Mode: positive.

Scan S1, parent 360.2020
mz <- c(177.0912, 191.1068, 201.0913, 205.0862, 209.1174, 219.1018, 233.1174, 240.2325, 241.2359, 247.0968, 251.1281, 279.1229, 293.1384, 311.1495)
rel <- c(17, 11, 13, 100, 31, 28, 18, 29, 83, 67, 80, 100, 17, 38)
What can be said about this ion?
Reads as calcium adduct ion (CaC12H33N4O4Na+). Observed at 7.8 min.

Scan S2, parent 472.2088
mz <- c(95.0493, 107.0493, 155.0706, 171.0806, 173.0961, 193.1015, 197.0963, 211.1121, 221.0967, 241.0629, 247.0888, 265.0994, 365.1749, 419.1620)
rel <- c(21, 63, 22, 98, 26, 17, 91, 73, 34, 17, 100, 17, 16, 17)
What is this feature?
Best ion formula, uncertain: C23H35ClNO7+. Observed at 7.5 min.
Peak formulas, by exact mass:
  419.1620: C23H28ClO5+ loss of 2 H2O + NH3
  365.1749: C20H28ClNO3+•
  265.0994: C15H18ClO2+
  247.0888: C15H16ClO+
  241.0629: C12H14ClO3+
  221.0967: C16H13O+
  211.1121: C15H15O+
  197.0963: C14H13O+
  193.1015: C15H13+
  173.0961: C12H13O+
  171.0806: C12H11O+
  155.0706: C8H11O3+
  107.0493: C7H7O+
  95.0493: C6H7O+

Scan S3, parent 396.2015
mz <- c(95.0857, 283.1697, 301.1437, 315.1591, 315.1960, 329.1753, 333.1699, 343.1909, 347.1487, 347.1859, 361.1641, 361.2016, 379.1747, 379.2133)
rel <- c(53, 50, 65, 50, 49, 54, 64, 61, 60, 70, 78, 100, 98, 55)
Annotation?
Likely formula C20H26O7 ([M+NH4]+, ion C20H30NO7+). Observed at 7.9 min.
Peak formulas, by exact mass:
  379.1747: C20H27O7+ loss of NH3
  361.1641: C20H25O6+ loss of H2O + NH3
  347.1487: C19H23O6+ loss of CH7NO
  333.1699: C19H25O5+ loss of CH5NO2
  315.1591: C19H23O4+ loss of CH7NO3
  301.1437: C18H21O4+ loss of C2H9NO3
  283.1697: C19H23O2+
  95.0857: C7H11+

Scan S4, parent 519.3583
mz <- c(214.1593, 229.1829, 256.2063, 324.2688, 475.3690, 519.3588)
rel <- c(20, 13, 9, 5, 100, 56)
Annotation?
Likely formula C33H46N2O3 ([M+H]+, ion C33H47N2O3+). Observed at 8.2 min.
Peak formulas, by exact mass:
  519.3588: C33H47N2O3+ precursor
  475.3690: C32H47N2O+ loss of CO2
  324.2688: C23H34N+
  256.2063: C18H26N+
  229.1829: C16H23N+•
  214.1593: C15H20N+

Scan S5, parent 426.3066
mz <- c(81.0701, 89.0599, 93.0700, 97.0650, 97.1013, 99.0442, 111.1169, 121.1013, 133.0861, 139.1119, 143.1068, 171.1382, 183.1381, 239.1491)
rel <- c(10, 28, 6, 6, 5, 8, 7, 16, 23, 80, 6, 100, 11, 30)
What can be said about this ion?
Likely formula C20H40O8 ([M+NH4]+, ion C20H44NO8+). Observed at 8.2 min.
Peak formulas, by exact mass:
  239.1491: C10H23O6+
  183.1381: C11H19O2+
  171.1382: C10H19O2+
  143.1068: C8H15O2+
  139.1119: C9H15O+
  133.0861: C6H13O3+
  121.1013: C9H13+
  111.1169: C8H15+
  99.0442: C5H7O2+
  97.1013: C7H13+
  97.0650: C6H9O+
  93.0700: C7H9+
  89.0599: C4H9O2+
  81.0701: C6H9+

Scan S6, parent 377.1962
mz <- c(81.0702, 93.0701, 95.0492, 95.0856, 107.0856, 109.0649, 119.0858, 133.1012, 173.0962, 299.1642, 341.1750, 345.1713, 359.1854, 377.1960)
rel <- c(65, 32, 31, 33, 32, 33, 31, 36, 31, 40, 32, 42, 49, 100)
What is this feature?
Likely formula C21H28O6 ([M+H]+, ion C21H29O6+). Observed at 7.6 min.
Peak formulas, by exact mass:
  377.1960: C21H29O6+ precursor
  359.1854: C21H27O5+ loss of H2O
  341.1750: C21H25O4+ loss of 2 H2O
  299.1642: C19H23O3+ loss of C2H6O3
  173.0962: C12H13O+
  133.1012: C10H13+
  119.0858: C9H11+
  109.0649: C7H9O+
  107.0856: C8H11+
  95.0856: C7H11+
  95.0492: C6H7O+
  93.0701: C7H9+
  81.0702: C6H9+

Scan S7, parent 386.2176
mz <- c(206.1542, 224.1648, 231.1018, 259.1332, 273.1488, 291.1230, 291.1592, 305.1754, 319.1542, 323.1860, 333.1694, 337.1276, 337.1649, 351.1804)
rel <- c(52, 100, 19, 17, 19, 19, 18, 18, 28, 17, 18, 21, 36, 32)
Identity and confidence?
Likely formula C19H31NO7 ([M+H]+, ion C19H32NO7+). Observed at 7.7 min.
Peak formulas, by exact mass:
  351.1804: C19H27O6+ loss of H2O + NH3
  337.1649: C18H25O6+ loss of CH7NO
  333.1694: C19H25O5+ loss of 2 H2O + NH3
  323.1860: C18H27O5+ loss of CH5NO2
  319.1542: C18H23O5+ loss of CH9NO2
  305.1754: C18H25O4+ loss of CH7NO3
  291.1592: C17H23O4+ loss of C2H9NO3
  291.1230: C16H19O5+ loss of C3H13NO2
  273.1488: C17H21O3+
  259.1332: C16H19O3+
  224.1648: C13H22NO2+
  206.1542: C13H20NO+

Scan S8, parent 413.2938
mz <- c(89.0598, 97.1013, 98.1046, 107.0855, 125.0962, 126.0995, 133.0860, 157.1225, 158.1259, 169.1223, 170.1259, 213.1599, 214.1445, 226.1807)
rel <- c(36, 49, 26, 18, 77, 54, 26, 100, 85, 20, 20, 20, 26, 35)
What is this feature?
Low-mass fragments fit 169.1223 C10H17O2+, 157.1225 C9H17O2+, 133.0860 C6H13O3+, 125.0962 C8H13O+, 107.0855 C8H11+, 97.1013 C7H13+, 89.0598 C4H9O2+. Commonly read as 133.0860 (polyethylene glycol unit), 89.0598 (polyethylene glycol unit), though other structures fit. No formula scored well. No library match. Observed at 7.7 min.

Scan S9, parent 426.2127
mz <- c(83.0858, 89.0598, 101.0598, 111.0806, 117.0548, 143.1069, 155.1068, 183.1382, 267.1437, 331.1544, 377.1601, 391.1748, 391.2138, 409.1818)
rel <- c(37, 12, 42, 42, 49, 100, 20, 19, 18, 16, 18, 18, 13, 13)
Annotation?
Likely formula C21H28O8 ([M+NH4]+, ion C21H32NO8+). Observed at 7.8 min.
Peak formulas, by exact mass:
  391.1748: C21H27O7+ loss of H2O + NH3
  377.1601: C20H25O7+ loss of CH7NO
  331.1544: C19H23O5+ loss of C2H9NO3
  267.1437: C11H23O7+
  183.1382: C11H19O2+
  155.1068: C9H15O2+
  143.1069: C8H15O2+
  117.0548: C5H9O3+
  111.0806: C7H11O+
  101.0598: C5H9O2+
  89.0598: C4H9O2+
  83.0858: C6H11+

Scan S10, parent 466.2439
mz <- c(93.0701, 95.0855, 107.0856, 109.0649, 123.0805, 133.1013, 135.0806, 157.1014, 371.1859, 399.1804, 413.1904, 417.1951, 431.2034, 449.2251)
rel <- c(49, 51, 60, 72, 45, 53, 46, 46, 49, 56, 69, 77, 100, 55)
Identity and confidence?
Likely formula C24H32O8 ([M+NH4]+, ion C24H36NO8+). Observed at 8.0 min.
Peak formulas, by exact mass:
  399.1804: C23H27O6+ loss of CH9NO2
  371.1859: C22H27O5+ loss of C2H9NO3
  157.1014: C12H13+
  135.0806: C9H11O+
  133.1013: C10H13+
  123.0805: C8H11O+
  109.0649: C7H9O+
  107.0856: C8H11+
  95.0855: C7H11+
  93.0701: C7H9+

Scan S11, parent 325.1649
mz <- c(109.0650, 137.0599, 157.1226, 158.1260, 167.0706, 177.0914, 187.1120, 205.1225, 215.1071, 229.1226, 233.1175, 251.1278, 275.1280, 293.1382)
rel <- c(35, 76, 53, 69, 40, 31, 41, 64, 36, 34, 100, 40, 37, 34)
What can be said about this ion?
Likely formula C17H24O6 ([M+H]+, ion C17H25O6+). Observed at 8.0 min.
Peak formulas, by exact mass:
  293.1382: C16H21O5+ loss of CH4O
  275.1280: C16H19O4+ loss of CH6O2
  251.1278: C14H19O4+ loss of C3H6O2
  233.1175: C14H17O3+ loss of C3H8O3
  229.1226: C15H17O2+ loss of C2H8O4
  215.1071: C14H15O2+
  205.1225: C13H17O2+
  187.1120: C13H15O+
  177.0914: C11H13O2+
  167.0706: C9H11O3+
  157.1226: C9H17O2+
  137.0599: C8H9O2+
  109.0650: C7H9O+

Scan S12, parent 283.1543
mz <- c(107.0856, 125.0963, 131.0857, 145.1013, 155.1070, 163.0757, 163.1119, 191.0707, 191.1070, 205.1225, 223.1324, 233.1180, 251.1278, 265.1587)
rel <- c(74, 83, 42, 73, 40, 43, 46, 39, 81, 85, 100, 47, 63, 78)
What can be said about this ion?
Likely formula C15H22O5 ([M+H]+, ion C15H23O5+). Observed at 7.9 min.
Peak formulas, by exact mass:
  251.1278: C14H19O4+ loss of CH4O
  233.1180: C14H17O3+ loss of CH6O2
  223.1324: C13H19O3+ loss of C2H4O2
  205.1225: C13H17O2+ loss of C2H6O3
  191.1070: C12H15O2+ loss of C3H8O3
  163.1119: C11H15O+
  163.0757: C10H11O2+
  155.1070: C9H15O2+
  145.1013: C11H13+
  131.0857: C10H11+
  125.0963: C8H13O+
  107.0856: C8H11+

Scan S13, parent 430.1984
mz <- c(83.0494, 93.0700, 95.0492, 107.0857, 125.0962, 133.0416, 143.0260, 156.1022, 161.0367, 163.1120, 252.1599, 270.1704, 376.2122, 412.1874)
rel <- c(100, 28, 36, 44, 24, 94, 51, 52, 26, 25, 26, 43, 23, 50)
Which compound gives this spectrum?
Losses from the precursor: H2O to 412.1874. Low-mass fragments fit 163.1120 C11H15O+, 156.1022 C8H14NO2+, 125.0962 C8H13O+, 107.0857 C8H11+, 95.0492 C6H7O+, 93.0700 C7H9+, 83.0494 C5H7O+. Candidate ion formulas, none certain: C21H33ClNO6+ (score 0.13, explains 94%). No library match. Observed at 7.9 min.

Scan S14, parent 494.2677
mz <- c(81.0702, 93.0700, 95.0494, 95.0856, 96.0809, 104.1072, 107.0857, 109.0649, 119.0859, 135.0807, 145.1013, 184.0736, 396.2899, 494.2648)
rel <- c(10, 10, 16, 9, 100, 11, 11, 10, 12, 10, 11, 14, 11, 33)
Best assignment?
Losses from the precursor: H3PO4 to 396.2899. Low-mass fragments fit 145.1013 C11H13+, 135.0807 C9H11O+, 119.0859 C9H11+, 109.0649 C7H9O+, 107.0857 C8H11+, 104.1072 C5H14NO+, 96.0809 C6H10N+, 95.0856 C7H11+, 95.0494 C6H7O+, 93.0700 C7H9+, 81.0702 C6H9+. Candidate ion formulas, none certain: C26H41NO6P+ (score 0.17, explains 92%). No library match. Observed at 7.6 min.

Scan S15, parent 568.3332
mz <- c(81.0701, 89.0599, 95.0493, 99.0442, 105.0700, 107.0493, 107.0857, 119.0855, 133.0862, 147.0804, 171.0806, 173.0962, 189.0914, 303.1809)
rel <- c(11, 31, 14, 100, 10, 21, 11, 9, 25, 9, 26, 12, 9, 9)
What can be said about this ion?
Likely formula C26H46O12 ([M+NH4]+, ion C26H50NO12+). Observed at 8.2 min.
Peak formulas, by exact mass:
  303.1809: C15H27O6+
  189.0914: C12H13O2+
  173.0962: C12H13O+
  171.0806: C12H11O+
  147.0804: C10H11O+
  133.0862: C6H13O3+
  119.0855: C9H11+
  107.0857: C8H11+
  107.0493: C7H7O+
  105.0700: C8H9+
  99.0442: C5H7O2+
  95.0493: C6H7O+
  89.0599: C4H9O2+
  81.0701: C6H9+

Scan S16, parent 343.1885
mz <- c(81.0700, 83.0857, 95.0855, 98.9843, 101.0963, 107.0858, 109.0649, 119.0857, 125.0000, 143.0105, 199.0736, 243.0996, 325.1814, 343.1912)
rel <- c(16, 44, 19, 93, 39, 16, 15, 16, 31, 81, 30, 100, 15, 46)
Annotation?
Likely formula C14H31O7P ([M+H]+, ion C14H32O7P+). This scan alone may not settle the call. Observed at 8.1 min.
Possible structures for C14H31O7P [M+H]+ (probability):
  bis(2-butoxyethyl) 2-hydroxyethyl phosphate, CCCCOCCOP(=O)(OCCO)OCCOCCCC: 13%
  something else: 87%
Peak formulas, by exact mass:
  343.1912: C14H32O7P+ precursor
  243.0996: C8H20O6P+
  199.0736: C6H16O5P+
  143.0105: C2H8O5P+
  125.0000: C2H6O4P+
  119.0857: C9H11+
  109.0649: C7H9O+
  107.0858: C8H11+
  101.0963: C6H13O+
  98.9843: H4O4P+
  95.0855: C7H11+
  83.0857: C6H11+
  81.0700: C6H9+

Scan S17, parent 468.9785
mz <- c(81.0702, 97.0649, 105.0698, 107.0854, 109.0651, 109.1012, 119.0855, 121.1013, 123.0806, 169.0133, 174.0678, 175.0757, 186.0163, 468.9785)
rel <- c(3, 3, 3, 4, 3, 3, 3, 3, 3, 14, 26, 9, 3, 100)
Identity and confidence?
Low-mass fragments fit 123.0806 C8H11O+, 121.1013 C9H13+, 119.0855 C9H11+, 109.1012 C8H13+, 109.0651 C7H9O+, 107.0854 C8H11+, 105.0698 C8H9+, 97.0649 C6H9O+, 81.0702 C6H9+. No formula scored well. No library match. Observed at 8.0 min.

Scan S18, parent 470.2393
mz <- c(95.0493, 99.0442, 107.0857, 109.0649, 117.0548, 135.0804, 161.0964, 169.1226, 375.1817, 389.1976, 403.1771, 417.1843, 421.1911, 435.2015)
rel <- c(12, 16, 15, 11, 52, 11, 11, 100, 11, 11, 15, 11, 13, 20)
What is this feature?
Best ion formula, uncertain: C23H36NO9+. Observed at 7.6 min.
Peak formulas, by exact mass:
  435.2015: C23H31O8+ loss of H2O + NH3
  375.1817: C21H27O6+ loss of C2H9NO3
  169.1226: C10H17O2+
  161.0964: C11H13O+
  135.0804: C9H11O+
  117.0548: C5H9O3+
  109.0649: C7H9O+
  107.0857: C8H11+
  99.0442: C5H7O2+
  95.0493: C6H7O+

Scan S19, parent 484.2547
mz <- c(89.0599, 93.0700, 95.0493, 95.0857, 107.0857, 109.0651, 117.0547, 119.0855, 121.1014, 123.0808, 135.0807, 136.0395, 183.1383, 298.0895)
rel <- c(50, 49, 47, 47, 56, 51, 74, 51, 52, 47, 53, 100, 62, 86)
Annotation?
Best ion formula, uncertain: C24H38NO9+. Observed at 7.9 min.
Peak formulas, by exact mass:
  183.1383: C11H19O2+
  135.0807: C9H11O+
  123.0808: C8H11O+
  121.1014: C9H13+
  119.0855: C9H11+
  117.0547: C5H9O3+
  109.0651: C7H9O+
  107.0857: C8H11+
  95.0857: C7H11+
  95.0493: C6H7O+
  93.0700: C7H9+
  89.0599: C4H9O2+

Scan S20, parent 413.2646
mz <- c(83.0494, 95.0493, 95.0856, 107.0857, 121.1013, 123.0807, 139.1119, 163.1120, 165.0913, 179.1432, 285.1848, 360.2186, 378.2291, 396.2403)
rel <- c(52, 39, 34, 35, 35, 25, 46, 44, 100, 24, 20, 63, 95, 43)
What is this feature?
Likely formula C21H33NO6 ([M+NH4]+, ion C21H37N2O6+). Observed at 8.1 min.
Peak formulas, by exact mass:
  378.2291: C21H32NO5+ loss of H2O + NH3
  285.1848: C19H25O2+
  179.1432: C12H19O+
  165.0913: C10H13O2+
  163.1120: C11H15O+
  139.1119: C9H15O+
  123.0807: C8H11O+
  121.1013: C9H13+
  107.0857: C8H11+
  95.0856: C7H11+
  95.0493: C6H7O+
  83.0494: C5H7O+

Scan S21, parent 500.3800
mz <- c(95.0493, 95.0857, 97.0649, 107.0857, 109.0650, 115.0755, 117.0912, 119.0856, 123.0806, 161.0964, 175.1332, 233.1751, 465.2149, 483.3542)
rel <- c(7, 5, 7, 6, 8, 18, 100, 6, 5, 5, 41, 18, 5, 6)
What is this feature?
[M+NH4]+ of C24H50O9, probably PPG (8), CC(O)COC(C)COC(C)COC(C)COC(C)COC(C)COC(C)COC(C)CO. Observed at 7.6 min.
Possible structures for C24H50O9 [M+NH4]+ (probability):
  PPG (8), CC(O)COC(C)COC(C)COC(C)COC(C)COC(C)COC(C)COC(C)CO: 71%
  OCCCOCCCOCCCOCCCOCCCOCCCOCCCOCCCO: 5%
  CC(O)COC(C)COC(C)COC(C)COCC(C)OCC(C)OCC(C)OCC(C)O: 4%
  something else: 20%
Peak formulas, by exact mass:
  483.3542: C24H51O9+ loss of NH3
  233.1751: C12H25O4+
  175.1332: C9H19O3+
  161.0964: C11H13O+
  123.0806: C8H11O+
  119.0856: C9H11+
  117.0912: C6H13O2+
  115.0755: C6H11O2+
  109.0650: C7H9O+
  107.0857: C8H11+
  97.0649: C6H9O+
  95.0857: C7H11+
  95.0493: C6H7O+

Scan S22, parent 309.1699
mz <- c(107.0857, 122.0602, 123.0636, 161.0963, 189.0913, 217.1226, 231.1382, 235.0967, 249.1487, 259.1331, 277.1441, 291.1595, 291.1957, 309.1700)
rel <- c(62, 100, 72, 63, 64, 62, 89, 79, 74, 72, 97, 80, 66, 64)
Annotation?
Likely formula C17H24O5 ([M+H]+, ion C17H25O5+). Observed at 8.0 min.
Possible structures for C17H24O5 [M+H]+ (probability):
  COC1C2=C(C)C(=O)OC2(OC)CC23OC2CCC(C)C13C (in silico): 5%
  C=CCC1C(=O)OC2OC3(C)CCC4C(C)CCC1C24OO3: 4%
  COC(=O)C1=C(C)C2CCC(C)C3CCC4(C)OC(O1)C23O4: 4%
  something else: 87%
Peak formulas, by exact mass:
  309.1700: C17H25O5+ precursor
  291.1595: C17H23O4+ loss of H2O
  277.1441: C16H21O4+ loss of CH4O
  259.1331: C16H19O3+ loss of CH6O2
  249.1487: C15H21O3+ loss of C2H4O2
  235.0967: C13H15O4+ loss of C4H10O
  231.1382: C15H19O2+ loss of C2H6O3
  217.1226: C14H17O2+ loss of C3H8O3
  189.0913: C12H13O2+
  161.0963: C11H13O+
  107.0857: C8H11+

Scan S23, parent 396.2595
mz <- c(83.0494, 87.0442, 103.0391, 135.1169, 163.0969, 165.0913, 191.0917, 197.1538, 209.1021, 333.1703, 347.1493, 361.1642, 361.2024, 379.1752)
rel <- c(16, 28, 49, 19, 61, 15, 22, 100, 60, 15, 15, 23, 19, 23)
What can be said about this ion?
Likely formula C18H34O8 ([M+NH4]+, ion C18H38NO8+). Observed at 7.7 min.
Peak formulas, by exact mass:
  209.1021: C8H17O6+
  197.1538: C12H21O2+
  191.0917: C8H15O5+
  165.0913: C10H13O2+
  163.0969: C7H15O4+
  135.1169: C10H15+
  103.0391: C4H7O3+
  87.0442: C4H7O2+
  83.0494: C5H7O+

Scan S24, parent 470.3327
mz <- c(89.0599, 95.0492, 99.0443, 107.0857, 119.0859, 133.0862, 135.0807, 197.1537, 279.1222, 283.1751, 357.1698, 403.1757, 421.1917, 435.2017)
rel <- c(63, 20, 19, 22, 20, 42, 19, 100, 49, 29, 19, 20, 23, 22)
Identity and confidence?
Low-mass fragments fit 135.0807 C9H11O+, 133.0862 C6H13O3+, 119.0859 C9H11+, 107.0857 C8H11+, 99.0443 C5H7O2+, 95.0492 C6H7O+, 89.0599 C4H9O2+. Commonly read as 133.0862 (polyethylene glycol unit), 89.0599 (polyethylene glycol unit), though other structures fit. No formula scored well. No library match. Observed at 7.7 min.

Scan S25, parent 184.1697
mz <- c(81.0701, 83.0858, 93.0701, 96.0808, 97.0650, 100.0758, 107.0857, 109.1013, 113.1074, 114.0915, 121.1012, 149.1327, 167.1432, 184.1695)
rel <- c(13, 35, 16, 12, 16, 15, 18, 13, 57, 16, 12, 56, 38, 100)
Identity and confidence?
Composition C11H22NO+; not identified further. Observed at 8.1 min.
Possible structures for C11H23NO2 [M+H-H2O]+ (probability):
  3-hydroxyundecanamide, CCCCCCCCC(O)CC(N)=O: 5%
  something else: 95%
Peak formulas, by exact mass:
  184.1695: C11H22NO+ precursor
  167.1432: C11H19O+ loss of NH3
  149.1327: C11H17+ loss of H2O + NH3
  121.1012: C9H13+ loss of C2H9NO
  114.0915: C6H12NO+ loss of C5H10
  109.1013: C8H13+ loss of C3H9NO
  107.0857: C8H11+ loss of C3H11NO
  100.0758: C5H10NO+ loss of C6H12
  97.0650: C6H9O+ loss of C5H13N
  96.0808: C6H10N+ loss of C5H12O
  93.0701: C7H9+ loss of C4H13NO
  83.0858: C6H11+
  81.0701: C6H9+

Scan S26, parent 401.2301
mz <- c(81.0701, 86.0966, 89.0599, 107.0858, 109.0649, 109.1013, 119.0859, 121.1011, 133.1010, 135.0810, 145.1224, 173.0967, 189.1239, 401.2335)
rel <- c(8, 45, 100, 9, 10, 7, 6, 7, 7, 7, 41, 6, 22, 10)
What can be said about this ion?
Low-mass fragments fit 145.1224 C8H17O2+, 135.0810 C9H11O+, 133.1010 C10H13+, 121.1011 C9H13+, 119.0859 C9H11+, 109.1013 C8H13+, 109.0649 C7H9O+, 107.0858 C8H11+, 89.0599 C4H9O2+, 86.0966 C5H12N+, 81.0701 C6H9+. Commonly read as 89.0599 (polyethylene glycol unit), 86.0966 (leucine or isoleucine immonium), though other structures fit. No formula scored well. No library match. Observed at 8.1 min.

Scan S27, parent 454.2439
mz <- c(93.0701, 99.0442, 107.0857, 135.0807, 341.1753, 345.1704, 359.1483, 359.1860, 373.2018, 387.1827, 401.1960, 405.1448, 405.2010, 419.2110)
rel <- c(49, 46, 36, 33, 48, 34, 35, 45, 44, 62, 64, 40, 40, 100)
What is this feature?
Likely formula C23H32O8 ([M+NH4]+, ion C23H36NO8+). Observed at 7.5 min.
Peak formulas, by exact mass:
  401.1960: C23H29O6+ loss of 2 H2O + NH3
  373.2018: C22H29O5+ loss of CH7NO3
  359.1860: C21H27O5+ loss of C2H9NO3
  359.1483: C20H23O6+ loss of C3H13NO2
  345.1704: C20H25O5+
  341.1753: C21H25O4+
  135.0807: C9H11O+
  107.0857: C8H11+
  99.0442: C5H7O2+
  93.0701: C7H9+

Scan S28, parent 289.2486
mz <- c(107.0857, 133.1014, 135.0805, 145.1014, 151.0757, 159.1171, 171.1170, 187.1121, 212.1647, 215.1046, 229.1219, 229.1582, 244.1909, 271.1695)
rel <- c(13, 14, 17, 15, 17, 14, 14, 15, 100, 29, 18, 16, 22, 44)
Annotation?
Best ion formula, uncertain: C15H33N2O3+. This scan alone may not settle the call. Observed at 8.2 min.
Peak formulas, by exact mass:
  244.1909: C13H26NO3+ loss of C2H7N
  212.1647: C12H22NO2+ loss of C3H11NO
  151.0757: C9H11O2+
  145.1014: C11H13+
  135.0805: C9H11O+
  133.1014: C10H13+
  107.0857: C8H11+

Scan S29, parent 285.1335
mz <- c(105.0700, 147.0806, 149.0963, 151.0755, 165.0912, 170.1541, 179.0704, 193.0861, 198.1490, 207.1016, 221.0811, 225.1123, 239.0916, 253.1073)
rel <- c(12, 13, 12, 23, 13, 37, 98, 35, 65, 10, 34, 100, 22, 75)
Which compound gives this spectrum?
Likely formula C14H20O6 ([M+H]+, ion C14H21O6+). Observed at 8.0 min.
Peak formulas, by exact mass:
  253.1073: C13H17O5+ loss of CH4O
  239.0916: C12H15O5+ loss of C2H6O
  225.1123: C12H17O4+ loss of C2H4O2
  221.0811: C12H13O4+ loss of C2H8O2
  207.1016: C12H15O3+ loss of C2H6O3
  193.0861: C11H13O3+ loss of C3H8O3
  179.0704: C10H11O3+
  165.0912: C10H13O2+
  151.0755: C9H11O2+
  149.0963: C10H13O+
  147.0806: C10H11O+
  105.0700: C8H9+

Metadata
Source given for the study: Ocean Environmental Samples
Mass spectrometer: Q Exactive
This injection: method: Q Exactive
Title: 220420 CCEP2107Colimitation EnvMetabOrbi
Tags: Ocean
